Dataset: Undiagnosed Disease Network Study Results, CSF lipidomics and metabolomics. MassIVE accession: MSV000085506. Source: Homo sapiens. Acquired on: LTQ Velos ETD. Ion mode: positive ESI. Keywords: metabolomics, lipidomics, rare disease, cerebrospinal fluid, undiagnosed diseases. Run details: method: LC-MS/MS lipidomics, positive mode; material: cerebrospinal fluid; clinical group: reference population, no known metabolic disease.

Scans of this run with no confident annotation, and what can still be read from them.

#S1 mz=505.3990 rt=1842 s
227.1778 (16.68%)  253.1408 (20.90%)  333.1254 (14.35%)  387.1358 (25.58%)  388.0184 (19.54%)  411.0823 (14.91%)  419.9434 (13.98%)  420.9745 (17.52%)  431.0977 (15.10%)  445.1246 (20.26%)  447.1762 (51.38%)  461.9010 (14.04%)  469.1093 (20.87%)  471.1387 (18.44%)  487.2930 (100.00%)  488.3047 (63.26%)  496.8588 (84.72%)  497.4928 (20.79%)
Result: Best ion formula, uncertain: C30H53N2O4+. A better scan would help confirm this. Some main peaks are unassigned, so the spectrum may be mixed.

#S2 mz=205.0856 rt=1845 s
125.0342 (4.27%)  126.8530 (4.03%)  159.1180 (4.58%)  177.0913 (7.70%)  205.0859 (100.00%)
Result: Best ion formula, uncertain: C12H13O3+.

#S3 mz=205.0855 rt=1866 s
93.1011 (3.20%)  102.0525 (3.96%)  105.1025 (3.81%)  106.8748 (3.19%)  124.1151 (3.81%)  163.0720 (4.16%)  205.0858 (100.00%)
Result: Best ion formula, uncertain: C12H13O3+. A better scan would help confirm this.

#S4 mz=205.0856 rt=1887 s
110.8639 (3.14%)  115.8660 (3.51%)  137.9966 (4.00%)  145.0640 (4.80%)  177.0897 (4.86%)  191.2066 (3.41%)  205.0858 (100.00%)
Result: Best ion formula, uncertain: C12H13O3+.

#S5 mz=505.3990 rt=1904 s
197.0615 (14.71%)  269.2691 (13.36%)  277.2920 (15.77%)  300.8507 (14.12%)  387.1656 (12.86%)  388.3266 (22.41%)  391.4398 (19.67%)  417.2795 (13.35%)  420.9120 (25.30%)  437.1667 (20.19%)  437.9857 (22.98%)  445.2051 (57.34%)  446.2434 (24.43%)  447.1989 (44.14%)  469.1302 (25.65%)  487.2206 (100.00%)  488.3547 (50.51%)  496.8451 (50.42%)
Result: Best ion formula, uncertain: C30H53N2O4+. A better scan would help confirm this. Some main peaks are unassigned, so the spectrum may be mixed.

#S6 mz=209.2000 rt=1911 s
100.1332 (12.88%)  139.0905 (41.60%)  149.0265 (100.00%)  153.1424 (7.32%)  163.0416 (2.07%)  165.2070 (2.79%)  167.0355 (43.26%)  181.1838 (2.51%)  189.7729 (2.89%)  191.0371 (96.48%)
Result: Best ion formula, uncertain: C13H25N2+. A better scan would help confirm this. Some main peaks are unassigned, so the spectrum may be mixed.

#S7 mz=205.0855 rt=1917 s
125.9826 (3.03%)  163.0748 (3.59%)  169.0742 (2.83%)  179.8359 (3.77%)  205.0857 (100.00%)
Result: Best ion formula, uncertain: C12H13O3+. A better scan would help confirm this.

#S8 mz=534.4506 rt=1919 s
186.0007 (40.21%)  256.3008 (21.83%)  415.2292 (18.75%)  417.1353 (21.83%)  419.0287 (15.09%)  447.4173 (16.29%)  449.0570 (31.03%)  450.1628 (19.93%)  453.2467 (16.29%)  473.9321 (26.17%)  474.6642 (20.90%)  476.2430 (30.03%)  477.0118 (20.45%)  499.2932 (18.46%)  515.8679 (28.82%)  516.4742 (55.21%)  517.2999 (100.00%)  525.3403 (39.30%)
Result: Best ion formula, uncertain: C33H60NO4+. A better scan would help confirm this.

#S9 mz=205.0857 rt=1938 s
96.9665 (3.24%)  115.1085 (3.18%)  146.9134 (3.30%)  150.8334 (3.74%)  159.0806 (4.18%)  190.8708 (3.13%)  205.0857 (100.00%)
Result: Best ion formula, uncertain: C12H13O3+.

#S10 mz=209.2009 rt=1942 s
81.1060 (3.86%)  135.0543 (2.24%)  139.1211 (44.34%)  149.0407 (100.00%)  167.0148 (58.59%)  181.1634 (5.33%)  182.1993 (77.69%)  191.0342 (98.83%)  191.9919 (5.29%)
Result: Best ion formula, uncertain: C13H25N2+. A better scan would help confirm this. Some main peaks are unassigned, so the spectrum may be mixed.

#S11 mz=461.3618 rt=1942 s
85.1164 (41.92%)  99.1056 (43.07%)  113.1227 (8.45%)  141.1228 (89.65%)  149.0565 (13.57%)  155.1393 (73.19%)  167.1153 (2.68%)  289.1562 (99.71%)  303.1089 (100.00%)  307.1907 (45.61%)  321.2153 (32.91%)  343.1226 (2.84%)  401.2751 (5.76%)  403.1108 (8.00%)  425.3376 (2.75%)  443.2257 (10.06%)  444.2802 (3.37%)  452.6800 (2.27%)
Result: Best ion formula, uncertain: C29H49O4+. A better scan would help confirm this. Some main peaks are unassigned, so the spectrum may be mixed.

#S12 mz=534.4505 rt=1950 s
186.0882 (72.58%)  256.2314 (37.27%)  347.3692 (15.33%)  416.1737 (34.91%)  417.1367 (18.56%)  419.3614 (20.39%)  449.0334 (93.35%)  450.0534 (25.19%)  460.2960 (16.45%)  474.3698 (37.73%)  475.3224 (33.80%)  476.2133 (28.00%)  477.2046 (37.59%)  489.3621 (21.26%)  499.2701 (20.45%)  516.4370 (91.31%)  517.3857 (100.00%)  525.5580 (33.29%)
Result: Best ion formula, uncertain: C33H60NO4+. A better scan would help confirm this.

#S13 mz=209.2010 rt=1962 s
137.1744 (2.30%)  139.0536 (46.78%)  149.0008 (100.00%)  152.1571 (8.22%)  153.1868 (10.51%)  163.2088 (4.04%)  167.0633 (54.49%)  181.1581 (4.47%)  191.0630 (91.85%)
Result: Reads as siloxane background ion. A better scan would help confirm this. (p = 0.93)

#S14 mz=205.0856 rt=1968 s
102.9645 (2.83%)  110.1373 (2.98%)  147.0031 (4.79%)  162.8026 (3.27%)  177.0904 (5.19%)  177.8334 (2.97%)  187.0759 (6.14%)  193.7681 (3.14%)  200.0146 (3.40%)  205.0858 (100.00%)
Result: Best ion formula, uncertain: C12H13O3+.

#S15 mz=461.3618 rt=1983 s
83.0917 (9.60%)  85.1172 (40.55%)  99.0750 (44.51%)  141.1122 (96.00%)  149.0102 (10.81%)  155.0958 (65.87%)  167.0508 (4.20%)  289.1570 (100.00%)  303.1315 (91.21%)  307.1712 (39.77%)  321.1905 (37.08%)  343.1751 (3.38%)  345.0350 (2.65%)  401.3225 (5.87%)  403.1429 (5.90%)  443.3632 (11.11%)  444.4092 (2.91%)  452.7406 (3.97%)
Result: Best ion formula, uncertain: C29H49O4+. This ion alone may not settle the call. Some main peaks are unassigned, so the spectrum may be mixed.

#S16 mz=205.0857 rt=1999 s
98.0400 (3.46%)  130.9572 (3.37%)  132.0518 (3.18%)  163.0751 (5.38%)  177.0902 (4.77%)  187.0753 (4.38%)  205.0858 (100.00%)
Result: Best ion formula, uncertain: C12H13O3+. (p = 0.88).
Possible structures (probability): 0.14 7,8-dihydroxy-3,5,7-trimethyl-8H-isochromen-6-one, CC1=CC2=C(C)C(=O)C(C)(O)C(O)C2=CO1 as [M+H-H2O]+; 0.03 1-(5-hydroxy-2,3-dimethyl-1-benzofuran-6-yl)ethanone, CC(=O)c1cc2oc(C)c(C)c2cc1O as [M+H]+; 0.83 other
Peak assignments: 163.0751 = C10H11O2+ (C2H2O lost); 177.0902 = C11H13O2+ (CO lost); 187.0753 = C12H11O2+ (H2O lost); 205.0858 = C12H13O3+ (precursor)

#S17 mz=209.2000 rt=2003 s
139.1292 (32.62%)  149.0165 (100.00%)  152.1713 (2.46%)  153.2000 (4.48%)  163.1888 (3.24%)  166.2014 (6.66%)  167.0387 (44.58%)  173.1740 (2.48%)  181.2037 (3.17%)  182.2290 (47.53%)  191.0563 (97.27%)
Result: Best ion formula, uncertain: C13H25N2+. A better scan would help confirm this. Some main peaks are unassigned, so the spectrum may be mixed.

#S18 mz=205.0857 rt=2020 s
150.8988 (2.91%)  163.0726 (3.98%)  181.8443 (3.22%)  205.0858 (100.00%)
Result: Best ion formula, uncertain: C12H13O3+. A better scan would help confirm this.

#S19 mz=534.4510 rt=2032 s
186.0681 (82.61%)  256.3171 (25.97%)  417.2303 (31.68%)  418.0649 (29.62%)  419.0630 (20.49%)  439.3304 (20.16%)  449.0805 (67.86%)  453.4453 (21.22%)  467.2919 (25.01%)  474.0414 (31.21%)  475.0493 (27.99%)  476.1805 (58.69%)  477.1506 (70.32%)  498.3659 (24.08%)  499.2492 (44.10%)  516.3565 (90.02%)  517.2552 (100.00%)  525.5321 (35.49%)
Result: Best ion formula, uncertain: C33H60NO4+. A better scan would help confirm this.

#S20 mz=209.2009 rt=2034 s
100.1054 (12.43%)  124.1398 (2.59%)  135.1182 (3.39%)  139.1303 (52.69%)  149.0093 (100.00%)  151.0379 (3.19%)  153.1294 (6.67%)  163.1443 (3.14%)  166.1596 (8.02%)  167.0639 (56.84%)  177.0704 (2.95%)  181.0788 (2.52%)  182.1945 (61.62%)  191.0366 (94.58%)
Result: Reads as siloxane background ion. A better scan would help confirm this. (p = 0.93)
